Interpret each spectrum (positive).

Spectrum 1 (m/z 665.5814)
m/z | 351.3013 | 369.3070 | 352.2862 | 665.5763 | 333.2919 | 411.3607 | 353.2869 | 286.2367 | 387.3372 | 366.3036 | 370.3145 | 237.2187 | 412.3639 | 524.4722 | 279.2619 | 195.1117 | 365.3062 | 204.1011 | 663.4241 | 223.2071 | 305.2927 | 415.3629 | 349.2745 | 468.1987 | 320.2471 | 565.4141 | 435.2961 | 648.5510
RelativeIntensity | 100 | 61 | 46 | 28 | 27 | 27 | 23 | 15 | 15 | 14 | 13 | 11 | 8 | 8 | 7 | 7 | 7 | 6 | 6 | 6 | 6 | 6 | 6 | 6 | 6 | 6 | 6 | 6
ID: The ion is C40H77N2O5+. A better scan would help confirm this. Observed at 8.6 min.

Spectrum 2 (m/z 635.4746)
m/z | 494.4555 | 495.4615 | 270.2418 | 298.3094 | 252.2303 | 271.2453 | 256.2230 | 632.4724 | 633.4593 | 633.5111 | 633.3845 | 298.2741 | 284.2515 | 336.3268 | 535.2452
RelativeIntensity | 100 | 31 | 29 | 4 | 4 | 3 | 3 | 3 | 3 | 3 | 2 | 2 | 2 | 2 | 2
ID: A weak lead: PE-Cer 31:1;O3, C33H67N2O7P, [M+H]+. (p = 0.68). Observed at 8.8 min.
Peaks:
- 270.2418 C16H32NO2+
- 298.3094 C19H40NO+
- 494.4555 C31H60NO3+

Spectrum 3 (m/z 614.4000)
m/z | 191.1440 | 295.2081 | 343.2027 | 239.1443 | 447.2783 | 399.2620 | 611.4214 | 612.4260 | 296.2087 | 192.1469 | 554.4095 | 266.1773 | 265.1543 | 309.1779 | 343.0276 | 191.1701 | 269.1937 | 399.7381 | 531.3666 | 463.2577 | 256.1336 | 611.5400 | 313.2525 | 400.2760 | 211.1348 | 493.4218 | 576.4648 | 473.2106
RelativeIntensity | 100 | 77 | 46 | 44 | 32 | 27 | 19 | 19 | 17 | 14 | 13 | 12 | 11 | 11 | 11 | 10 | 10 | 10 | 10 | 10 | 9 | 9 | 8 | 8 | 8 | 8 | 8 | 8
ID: Best ion formula, uncertain: C43H52NO2+. A better scan would help confirm this. Observed at 8.9 min.

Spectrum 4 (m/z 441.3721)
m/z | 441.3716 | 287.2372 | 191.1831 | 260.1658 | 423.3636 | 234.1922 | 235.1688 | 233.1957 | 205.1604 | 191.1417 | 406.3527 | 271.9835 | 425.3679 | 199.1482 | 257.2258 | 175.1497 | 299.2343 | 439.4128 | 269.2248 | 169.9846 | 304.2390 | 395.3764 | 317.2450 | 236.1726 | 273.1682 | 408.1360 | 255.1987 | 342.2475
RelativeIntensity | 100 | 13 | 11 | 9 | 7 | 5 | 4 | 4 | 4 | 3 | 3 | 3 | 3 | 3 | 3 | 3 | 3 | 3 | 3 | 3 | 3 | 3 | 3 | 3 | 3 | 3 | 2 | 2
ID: The ion is C30H49O2+. Observed at 9.0 min.

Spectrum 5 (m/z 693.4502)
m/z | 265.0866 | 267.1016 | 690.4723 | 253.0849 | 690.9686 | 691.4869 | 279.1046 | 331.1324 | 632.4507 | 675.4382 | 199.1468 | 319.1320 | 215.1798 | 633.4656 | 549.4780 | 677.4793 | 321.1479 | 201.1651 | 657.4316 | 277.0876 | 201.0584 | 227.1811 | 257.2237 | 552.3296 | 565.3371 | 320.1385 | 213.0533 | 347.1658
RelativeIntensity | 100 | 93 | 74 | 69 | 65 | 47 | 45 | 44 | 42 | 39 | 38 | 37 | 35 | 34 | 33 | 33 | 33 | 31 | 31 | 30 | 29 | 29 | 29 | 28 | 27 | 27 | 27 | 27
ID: Neutral losses: H2O to 675.4382, 2 H2O to 657.4316. Observed at 9.8 min.

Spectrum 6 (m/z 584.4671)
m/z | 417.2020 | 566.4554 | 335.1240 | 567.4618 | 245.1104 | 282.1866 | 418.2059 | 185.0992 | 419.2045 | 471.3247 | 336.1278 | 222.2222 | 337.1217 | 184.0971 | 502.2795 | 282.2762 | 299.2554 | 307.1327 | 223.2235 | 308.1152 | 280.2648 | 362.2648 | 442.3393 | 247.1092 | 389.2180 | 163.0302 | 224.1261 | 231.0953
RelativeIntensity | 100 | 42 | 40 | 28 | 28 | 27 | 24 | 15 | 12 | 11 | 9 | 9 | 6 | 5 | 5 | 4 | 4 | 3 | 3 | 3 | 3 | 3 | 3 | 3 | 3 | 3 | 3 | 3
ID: Best ion formula, uncertain: C37H62NO4+. Much of the strong signal is not assigned to this ion. Observed at 9.8 min.

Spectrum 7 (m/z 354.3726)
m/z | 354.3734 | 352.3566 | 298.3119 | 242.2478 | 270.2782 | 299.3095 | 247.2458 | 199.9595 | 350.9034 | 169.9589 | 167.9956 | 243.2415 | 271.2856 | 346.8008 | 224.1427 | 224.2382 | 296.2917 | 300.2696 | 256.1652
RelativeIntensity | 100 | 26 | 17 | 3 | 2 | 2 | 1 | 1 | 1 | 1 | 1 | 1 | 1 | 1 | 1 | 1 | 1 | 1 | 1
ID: Best ion formula, uncertain: C23H48NO+. A better scan would help confirm this. Observed at 9.9 min.

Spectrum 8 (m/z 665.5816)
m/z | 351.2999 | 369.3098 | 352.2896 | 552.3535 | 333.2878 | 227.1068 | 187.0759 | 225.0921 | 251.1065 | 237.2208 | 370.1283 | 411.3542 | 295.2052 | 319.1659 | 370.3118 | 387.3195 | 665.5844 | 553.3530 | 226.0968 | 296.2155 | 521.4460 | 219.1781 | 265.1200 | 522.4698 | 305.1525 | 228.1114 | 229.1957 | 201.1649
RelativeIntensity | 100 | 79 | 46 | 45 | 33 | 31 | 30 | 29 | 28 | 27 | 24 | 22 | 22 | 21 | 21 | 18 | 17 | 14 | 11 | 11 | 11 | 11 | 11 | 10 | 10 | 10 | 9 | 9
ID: Best ion formula, uncertain: C40H77N2O5+. (p = 0.81). Observed at 10.1 min.
Chance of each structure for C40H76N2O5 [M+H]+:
- CCCCCCCCCC=CCCCCCCCC(=O)OC(CCCCCCCC)CCCCCCC(=O)NC(CCCN)C(=O)O: 0.07
- CCCCCCCCCCCCCC(CC(=O)NC(CCCN)C(=O)O)OC(=O)CCCCCCCCCC1CC1CCCCCC: 0.06
- other: 0.87
Peaks:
- 187.0759 C12H11O2+
- 227.1068 C15H15O2+
- 229.1957 C17H25+
- 237.2208 C16H29O+
- 295.2052 C21H27O+
- 351.2999 C21H39N2O2+
- 369.3098 C21H41N2O3+
- 387.3195 C21H43N2O4+
- 665.5844 C40H77N2O5+ precursor

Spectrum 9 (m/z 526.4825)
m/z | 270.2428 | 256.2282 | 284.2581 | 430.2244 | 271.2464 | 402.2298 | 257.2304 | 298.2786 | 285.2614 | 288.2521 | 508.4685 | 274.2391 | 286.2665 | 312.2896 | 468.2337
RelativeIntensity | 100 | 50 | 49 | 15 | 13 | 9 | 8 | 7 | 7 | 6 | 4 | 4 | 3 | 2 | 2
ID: Best ion formula, uncertain: C32H64NO4+. Another ion of the same compound would help confirm this. (p = 0.66). Observed at 10.4 min.
Peaks:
- 270.2428 C16H32NO2+
- 284.2581 C17H34NO2+
- 288.2521 C16H34NO3+

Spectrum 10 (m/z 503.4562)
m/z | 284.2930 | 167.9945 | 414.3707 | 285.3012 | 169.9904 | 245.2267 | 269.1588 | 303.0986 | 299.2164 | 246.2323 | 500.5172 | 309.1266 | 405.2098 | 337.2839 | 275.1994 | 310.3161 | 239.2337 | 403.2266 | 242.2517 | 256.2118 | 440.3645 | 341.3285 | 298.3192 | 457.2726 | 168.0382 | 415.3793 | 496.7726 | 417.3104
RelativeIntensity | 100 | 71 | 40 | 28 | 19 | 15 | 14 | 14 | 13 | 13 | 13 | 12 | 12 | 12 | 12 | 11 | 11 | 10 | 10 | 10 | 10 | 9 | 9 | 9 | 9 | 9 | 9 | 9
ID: Best ion formula, uncertain: C32H59N2O2+. Observed at 10.5 min.

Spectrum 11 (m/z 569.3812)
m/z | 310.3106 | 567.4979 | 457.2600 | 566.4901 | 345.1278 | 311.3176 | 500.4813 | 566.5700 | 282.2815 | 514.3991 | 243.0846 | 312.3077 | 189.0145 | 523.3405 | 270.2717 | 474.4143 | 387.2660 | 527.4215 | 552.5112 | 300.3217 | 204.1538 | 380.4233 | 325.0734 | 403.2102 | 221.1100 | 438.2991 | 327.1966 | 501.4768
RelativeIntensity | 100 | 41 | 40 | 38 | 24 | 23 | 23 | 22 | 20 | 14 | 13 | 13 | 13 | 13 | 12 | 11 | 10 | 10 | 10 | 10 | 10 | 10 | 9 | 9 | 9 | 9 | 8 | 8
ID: Best ion formula, uncertain: C33H54NaO6+. Much of the strong signal is not assigned to this ion. Observed at 10.8 min.

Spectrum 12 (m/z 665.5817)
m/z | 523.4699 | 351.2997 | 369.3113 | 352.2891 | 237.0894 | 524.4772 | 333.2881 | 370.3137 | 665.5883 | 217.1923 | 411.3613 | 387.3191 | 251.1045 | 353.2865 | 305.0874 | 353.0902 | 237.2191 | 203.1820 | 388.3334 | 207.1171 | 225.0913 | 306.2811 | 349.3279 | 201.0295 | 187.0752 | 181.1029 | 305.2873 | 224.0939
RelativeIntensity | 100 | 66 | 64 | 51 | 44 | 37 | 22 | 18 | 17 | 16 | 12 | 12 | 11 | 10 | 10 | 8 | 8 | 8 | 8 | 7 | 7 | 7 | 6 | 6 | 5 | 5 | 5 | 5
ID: Ion C40H77N2O5+, likely [M+H]+ of C40H76N2O5; structure open. Class: Carboxylic acids and derivatives. (p = 0.83). Observed at 10.8 min.
Chance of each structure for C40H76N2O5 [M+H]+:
- CCCCCCCCCCCCCC(CC(=O)NC(CCCN)C(=O)O)OC(=O)CCCCCCCCCC1CC1CCCCCC: 0.25
- CCCCCCCCCC=CCCCCCCCC(=O)OC(CCCCCCCC)CCCCCCC(=O)NC(CCCN)C(=O)O: 0.24
- other: 0.51
Peaks:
- 187.0752 C12H11O2+
- 207.1171 C16H15+
- 225.0913 C15H13O2+
- 333.2881 C21H37N2O+
- 351.2997 C21H39N2O2+
- 369.3113 C21H41N2O3+
- 523.4699 C33H63O4+
- 665.5883 C40H77N2O5+ precursor

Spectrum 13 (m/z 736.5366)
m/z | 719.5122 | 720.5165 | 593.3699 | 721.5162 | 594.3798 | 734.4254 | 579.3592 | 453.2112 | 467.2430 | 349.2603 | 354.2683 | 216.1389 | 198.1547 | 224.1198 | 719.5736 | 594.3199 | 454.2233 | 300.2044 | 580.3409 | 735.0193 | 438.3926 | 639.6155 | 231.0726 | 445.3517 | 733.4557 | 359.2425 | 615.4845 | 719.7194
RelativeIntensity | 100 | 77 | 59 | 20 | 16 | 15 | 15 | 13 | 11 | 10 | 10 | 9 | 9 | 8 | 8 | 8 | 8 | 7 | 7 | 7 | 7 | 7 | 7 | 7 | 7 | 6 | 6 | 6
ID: Neutral losses: NH3 to 719.5122. Observed at 11.6 min.

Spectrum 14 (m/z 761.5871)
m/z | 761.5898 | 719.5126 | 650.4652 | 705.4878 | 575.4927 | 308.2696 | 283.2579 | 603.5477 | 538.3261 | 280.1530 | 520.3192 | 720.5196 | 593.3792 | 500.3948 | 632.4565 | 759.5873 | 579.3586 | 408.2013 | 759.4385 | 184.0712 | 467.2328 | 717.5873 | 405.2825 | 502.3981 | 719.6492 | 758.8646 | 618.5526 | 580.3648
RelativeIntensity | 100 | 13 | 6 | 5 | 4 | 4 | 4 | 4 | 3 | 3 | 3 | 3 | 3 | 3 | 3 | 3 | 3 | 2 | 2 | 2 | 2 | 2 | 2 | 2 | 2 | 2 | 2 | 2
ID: Best ion formula, uncertain: C44H82NaO8+. Another ion of the same compound would help confirm this. Observed at 11.9 min.

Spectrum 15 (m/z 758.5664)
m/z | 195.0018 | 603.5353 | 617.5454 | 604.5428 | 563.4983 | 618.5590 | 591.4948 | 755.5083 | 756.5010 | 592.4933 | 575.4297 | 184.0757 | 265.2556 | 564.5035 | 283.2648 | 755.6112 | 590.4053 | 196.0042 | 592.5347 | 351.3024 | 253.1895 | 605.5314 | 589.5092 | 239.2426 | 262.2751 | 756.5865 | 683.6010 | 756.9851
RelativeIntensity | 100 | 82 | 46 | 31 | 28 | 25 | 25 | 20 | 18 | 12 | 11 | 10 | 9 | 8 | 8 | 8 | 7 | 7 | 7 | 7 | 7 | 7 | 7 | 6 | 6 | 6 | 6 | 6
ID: Best ion formula, uncertain: C42H81NO8P+. Observed at 12.1 min.

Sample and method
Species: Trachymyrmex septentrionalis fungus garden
Instrument: maXis
Study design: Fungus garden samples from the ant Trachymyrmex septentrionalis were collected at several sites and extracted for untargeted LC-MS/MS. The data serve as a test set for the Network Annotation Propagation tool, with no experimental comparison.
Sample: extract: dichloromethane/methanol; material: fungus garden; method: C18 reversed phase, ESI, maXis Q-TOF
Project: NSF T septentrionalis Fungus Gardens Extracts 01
